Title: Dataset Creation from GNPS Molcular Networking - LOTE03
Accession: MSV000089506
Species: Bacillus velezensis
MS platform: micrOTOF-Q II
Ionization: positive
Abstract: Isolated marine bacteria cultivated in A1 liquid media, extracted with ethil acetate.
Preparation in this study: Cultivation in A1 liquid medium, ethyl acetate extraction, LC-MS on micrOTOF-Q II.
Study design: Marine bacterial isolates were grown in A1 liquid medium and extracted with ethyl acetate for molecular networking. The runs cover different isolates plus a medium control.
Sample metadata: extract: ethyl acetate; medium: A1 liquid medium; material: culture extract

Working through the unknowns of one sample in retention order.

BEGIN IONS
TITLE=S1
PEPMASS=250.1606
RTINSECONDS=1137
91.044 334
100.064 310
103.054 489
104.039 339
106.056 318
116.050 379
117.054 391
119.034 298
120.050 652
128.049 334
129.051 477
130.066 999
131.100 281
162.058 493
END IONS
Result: Low-mass fragments fit 130.066 C9H8N+, 128.049 C9H6N+, 116.050 C8H6N+.

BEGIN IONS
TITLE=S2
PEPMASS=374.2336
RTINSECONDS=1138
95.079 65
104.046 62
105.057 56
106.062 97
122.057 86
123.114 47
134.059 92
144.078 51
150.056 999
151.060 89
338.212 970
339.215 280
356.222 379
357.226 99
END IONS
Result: C22H32NO4+; most likely C22H31NO4 as [M+H]+. No structure assigned.
Fragment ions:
  150.056 = C8H8NO2+
  338.212 = C22H28NO2+ (loss of 2 H2O)
  356.222 = C22H30NO3+ (loss of H2O)

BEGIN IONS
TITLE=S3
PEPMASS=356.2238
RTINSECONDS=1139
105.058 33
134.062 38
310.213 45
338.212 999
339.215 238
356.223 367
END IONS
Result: Tentative composition C22H30NO3+. Another ion of the same compound would help confirm this.
Fragment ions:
  338.212 = C22H28NO2+ (loss of H2O)
  356.223 = precursor
